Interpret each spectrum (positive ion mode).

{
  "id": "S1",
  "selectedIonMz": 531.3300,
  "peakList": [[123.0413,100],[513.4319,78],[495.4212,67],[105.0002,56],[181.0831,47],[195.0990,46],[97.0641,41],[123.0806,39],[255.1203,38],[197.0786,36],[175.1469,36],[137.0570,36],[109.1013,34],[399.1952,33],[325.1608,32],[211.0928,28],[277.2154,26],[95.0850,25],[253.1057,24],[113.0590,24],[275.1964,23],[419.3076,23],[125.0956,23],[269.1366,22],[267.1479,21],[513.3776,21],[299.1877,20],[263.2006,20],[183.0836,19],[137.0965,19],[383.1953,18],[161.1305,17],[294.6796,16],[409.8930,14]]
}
By mass alone: 137.0965 C9H13O+, 125.0956 C8H13O+, 123.0806 C8H11O+, 109.1013 C8H13+, 95.0850 C7H11+. Eluted at 10.3 min.

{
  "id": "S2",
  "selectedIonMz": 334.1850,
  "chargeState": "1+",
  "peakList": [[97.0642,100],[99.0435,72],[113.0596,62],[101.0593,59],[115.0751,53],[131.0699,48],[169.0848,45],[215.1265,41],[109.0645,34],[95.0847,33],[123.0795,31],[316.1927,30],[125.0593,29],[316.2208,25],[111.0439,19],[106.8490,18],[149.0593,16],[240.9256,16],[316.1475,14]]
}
Tentative composition C15H28NO7+. This spectrum alone may not be enough to confirm it. Eluted at 10.5 min.

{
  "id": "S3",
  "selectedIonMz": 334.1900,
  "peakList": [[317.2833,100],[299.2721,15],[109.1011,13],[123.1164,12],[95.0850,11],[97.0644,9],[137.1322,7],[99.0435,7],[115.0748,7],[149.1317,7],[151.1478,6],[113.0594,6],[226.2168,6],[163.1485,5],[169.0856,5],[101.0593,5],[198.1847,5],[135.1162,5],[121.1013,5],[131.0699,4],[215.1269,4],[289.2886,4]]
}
By mass alone: 137.1322 C10H17+, 123.1164 C9H15+, 109.1011 C8H13+, 97.0644 C6H9O+, 95.0850 C7H11+. Eluted at 10.7 min.

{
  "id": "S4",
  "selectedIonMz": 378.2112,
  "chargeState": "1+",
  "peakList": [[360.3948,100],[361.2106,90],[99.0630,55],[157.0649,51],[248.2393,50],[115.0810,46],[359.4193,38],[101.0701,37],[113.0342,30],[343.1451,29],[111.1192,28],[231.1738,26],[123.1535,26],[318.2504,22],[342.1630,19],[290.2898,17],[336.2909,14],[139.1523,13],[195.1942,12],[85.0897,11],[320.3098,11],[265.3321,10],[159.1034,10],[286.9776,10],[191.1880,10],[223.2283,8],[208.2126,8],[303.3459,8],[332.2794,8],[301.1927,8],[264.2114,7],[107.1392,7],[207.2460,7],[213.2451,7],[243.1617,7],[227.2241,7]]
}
By mass alone: 113.0342 C4H5N2O2+, 101.0701 C4H9N2O+. Eluted at 10.7 min.

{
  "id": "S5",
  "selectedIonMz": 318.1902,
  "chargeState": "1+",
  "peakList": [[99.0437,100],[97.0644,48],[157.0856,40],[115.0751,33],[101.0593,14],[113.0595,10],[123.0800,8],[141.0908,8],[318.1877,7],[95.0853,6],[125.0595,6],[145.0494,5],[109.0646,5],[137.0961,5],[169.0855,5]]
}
Likely formula C15H24O6 ([M+NH4]+, ion C15H28NO6+). Eluted at 10.5 min.
Possible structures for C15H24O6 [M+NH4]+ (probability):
CC=COC1C(C2COC(C)(C)O2)OC2OC(C)(C)OC21 0.11
not listed 0.89

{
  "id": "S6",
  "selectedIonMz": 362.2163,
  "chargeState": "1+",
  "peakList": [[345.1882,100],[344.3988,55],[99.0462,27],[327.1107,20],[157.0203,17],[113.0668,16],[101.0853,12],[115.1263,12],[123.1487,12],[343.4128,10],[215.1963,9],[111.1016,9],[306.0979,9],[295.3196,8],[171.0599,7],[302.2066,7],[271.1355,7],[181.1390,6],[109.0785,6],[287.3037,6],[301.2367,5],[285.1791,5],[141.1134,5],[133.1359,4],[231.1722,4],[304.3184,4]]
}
The ion is C17H32NO7+. This scan alone may not settle the call. Eluted at 10.7 min.

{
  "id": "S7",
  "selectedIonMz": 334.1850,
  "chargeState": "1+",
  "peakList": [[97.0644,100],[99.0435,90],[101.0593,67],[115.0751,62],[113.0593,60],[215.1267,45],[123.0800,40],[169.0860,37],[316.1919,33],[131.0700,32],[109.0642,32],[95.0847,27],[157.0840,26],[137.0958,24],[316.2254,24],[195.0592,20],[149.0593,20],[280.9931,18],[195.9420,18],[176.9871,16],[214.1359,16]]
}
Tentative composition C15H28NO7+. This spectrum alone may not be enough to confirm it. Eluted at 10.4 min.

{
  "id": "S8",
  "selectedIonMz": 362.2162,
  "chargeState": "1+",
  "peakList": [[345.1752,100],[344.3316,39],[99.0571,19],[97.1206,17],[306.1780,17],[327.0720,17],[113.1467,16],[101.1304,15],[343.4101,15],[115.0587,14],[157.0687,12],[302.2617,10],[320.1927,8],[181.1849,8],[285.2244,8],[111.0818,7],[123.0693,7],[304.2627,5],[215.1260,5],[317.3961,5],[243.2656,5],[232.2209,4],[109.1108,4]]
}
The ion is C17H32NO7+. This scan alone may not settle the call. Eluted at 10.6 min.

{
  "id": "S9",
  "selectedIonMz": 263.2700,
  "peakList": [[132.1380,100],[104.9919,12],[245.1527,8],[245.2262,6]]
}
Tentative composition C14H35N2O2+. Eluted at 10.5 min.

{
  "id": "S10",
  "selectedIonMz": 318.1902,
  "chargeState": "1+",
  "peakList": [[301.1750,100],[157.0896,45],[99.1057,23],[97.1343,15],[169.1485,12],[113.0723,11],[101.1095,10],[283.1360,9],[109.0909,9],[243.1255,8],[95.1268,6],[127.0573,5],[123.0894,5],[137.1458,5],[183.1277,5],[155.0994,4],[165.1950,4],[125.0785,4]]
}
The ion is C15H28NO6+. This scan alone may not settle the call. Much of the strong signal is not assigned to this ion. Eluted at 10.5 min.

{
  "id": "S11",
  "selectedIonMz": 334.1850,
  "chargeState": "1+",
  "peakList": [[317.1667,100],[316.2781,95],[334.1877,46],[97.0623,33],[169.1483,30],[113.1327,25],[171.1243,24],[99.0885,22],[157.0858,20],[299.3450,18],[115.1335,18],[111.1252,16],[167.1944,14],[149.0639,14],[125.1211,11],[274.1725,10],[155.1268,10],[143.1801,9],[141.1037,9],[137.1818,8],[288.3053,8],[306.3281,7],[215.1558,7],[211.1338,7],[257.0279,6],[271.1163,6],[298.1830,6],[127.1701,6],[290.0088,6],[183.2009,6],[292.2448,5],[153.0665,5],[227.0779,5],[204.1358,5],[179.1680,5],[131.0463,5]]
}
By mass alone: 157.0858 C8H13O3+, 113.1327 C8H17+. Eluted at 10.4 min.

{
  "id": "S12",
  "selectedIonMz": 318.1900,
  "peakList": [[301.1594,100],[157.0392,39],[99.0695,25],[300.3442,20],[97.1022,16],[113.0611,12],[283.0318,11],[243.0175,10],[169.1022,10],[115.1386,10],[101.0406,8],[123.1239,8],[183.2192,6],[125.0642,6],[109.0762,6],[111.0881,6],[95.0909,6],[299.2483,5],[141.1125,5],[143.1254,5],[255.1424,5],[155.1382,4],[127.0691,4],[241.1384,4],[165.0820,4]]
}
The ion is C15H28NO6+. This scan alone may not settle the call. Eluted at 10.6 min.

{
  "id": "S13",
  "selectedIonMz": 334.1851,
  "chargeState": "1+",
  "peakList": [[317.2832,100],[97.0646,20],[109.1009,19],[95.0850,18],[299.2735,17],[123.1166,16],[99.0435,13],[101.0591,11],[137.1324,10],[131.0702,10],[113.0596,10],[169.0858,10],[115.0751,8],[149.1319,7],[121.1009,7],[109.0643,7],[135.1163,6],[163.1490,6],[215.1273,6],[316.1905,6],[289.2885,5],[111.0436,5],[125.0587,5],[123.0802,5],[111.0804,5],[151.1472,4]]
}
Tentative composition C15H28NO7+. This spectrum alone may not be enough to confirm it. Eluted at 10.8 min.

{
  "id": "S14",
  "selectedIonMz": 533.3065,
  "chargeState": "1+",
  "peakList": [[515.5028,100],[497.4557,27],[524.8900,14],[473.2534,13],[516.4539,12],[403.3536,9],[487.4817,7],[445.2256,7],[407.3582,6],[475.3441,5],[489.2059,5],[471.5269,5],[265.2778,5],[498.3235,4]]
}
Tentative composition C30H45O8+. This scan alone may not settle the call. Much of the strong signal is not assigned to this ion. Eluted at 10.7 min.

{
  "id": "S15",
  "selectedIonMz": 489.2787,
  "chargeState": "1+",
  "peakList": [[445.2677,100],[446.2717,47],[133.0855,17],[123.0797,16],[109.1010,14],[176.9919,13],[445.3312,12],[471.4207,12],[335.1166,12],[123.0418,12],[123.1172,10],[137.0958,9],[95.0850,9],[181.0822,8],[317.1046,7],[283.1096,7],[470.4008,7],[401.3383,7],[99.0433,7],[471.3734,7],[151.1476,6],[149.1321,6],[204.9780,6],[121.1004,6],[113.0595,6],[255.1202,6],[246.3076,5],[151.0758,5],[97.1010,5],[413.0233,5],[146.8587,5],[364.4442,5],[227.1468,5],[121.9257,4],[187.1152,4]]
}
By mass alone: 137.0958 C9H13O+, 133.0855 C6H13O3+, 123.1172 C9H15+, 109.1010 C8H13+, 95.0850 C7H11+. Eluted at 10.3 min.

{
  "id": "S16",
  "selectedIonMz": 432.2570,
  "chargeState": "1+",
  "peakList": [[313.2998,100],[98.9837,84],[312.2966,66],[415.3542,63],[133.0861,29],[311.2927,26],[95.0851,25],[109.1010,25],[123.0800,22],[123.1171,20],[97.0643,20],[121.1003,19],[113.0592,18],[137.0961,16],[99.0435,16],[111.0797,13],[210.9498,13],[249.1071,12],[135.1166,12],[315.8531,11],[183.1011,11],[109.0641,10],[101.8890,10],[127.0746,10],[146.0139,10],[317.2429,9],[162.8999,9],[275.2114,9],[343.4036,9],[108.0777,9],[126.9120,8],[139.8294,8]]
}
By mass alone: 133.0861 C6H13O3+, 123.1171 C9H15+, 123.0800 C8H11O+, 109.1010 C8H13+, 95.0851 C7H11+. Eluted at 10.8 min.

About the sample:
Organism: Homo sapiens
Acquired on: LTQ Velos ETD
Preparation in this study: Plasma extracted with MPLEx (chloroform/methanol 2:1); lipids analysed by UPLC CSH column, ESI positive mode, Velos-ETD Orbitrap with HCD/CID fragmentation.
Material: blood plasma
Method: LC-MS/MS lipidomics, positive mode
Title: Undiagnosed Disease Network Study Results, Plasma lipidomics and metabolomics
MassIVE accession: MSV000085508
